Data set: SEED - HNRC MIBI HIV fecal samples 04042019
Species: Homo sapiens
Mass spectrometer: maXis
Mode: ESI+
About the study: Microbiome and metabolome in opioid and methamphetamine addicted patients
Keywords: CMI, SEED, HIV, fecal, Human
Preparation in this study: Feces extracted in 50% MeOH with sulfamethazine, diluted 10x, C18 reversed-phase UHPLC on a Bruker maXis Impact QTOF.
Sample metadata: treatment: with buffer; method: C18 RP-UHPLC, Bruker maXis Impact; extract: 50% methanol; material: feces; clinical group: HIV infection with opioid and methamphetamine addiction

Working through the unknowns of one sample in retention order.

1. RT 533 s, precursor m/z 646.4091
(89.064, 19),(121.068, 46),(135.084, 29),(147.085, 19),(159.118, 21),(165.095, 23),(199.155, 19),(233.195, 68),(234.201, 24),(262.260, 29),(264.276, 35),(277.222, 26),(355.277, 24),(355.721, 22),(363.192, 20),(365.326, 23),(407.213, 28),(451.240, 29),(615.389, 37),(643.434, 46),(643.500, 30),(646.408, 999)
Low-mass fragments fit 159.118 C12H15+.

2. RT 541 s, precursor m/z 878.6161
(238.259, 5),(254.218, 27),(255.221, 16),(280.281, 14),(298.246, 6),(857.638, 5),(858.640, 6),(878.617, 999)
Tentative composition C46H88NO14+. This scan alone may not settle the call.

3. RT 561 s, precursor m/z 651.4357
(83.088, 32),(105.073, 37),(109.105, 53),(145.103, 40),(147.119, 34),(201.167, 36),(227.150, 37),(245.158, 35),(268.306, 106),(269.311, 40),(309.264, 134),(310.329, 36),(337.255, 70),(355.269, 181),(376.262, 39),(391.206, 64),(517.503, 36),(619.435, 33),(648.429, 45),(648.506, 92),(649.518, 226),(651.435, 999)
No confident match or formula.

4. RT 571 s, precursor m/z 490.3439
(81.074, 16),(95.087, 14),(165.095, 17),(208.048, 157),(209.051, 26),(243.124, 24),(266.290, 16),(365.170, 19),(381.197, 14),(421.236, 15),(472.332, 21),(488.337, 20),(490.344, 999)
Neutral losses: H2O to 472.332. Low-mass fragments fit 95.087 C7H11+.

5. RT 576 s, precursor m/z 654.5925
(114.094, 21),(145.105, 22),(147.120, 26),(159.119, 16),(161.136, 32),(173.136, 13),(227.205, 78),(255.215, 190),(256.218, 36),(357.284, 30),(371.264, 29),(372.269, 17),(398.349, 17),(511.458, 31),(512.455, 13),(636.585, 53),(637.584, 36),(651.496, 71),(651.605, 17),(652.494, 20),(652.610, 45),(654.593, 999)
Neutral losses: H2O to 636.585.

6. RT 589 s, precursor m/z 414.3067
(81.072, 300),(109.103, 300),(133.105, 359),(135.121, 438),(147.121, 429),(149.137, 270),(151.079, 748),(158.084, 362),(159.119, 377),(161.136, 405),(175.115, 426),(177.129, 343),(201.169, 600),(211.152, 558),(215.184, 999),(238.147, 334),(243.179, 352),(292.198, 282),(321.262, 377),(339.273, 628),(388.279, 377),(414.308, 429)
Neutral losses: C2H5NO2 to 339.273. Low-mass fragments fit 109.103 C8H13+. Ranked ion formulas (unconfirmed): C23H44NO3S+, score 0.09.

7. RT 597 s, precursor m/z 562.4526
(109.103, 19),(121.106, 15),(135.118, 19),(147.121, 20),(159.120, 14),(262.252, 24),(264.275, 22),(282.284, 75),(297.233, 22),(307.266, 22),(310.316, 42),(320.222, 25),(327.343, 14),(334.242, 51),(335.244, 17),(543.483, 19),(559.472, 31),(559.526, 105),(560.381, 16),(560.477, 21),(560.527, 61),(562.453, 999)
Low-mass fragments fit 135.118 C10H15+, 109.103 C8H13+.

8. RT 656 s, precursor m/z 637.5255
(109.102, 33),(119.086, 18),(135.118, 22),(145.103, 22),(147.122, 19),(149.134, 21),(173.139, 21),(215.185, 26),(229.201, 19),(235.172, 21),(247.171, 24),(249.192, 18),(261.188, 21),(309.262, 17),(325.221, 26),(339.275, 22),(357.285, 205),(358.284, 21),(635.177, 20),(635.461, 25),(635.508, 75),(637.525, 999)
Low-mass fragments fit 149.134 C11H17+, 145.103 C11H13+, 135.118 C10H15+, 119.086 C9H11+, 109.102 C8H13+.

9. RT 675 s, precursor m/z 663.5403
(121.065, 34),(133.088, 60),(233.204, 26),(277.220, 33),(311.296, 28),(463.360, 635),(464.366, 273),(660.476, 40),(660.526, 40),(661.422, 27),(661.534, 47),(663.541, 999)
Ranked ion formulas (unconfirmed): C36H76N2O6P+, score 0.09.

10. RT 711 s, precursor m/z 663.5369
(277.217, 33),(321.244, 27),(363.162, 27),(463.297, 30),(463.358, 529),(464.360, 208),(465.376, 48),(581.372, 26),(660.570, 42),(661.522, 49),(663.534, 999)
Ranked ion formulas (unconfirmed): C37H76O7P+, score 0.38.
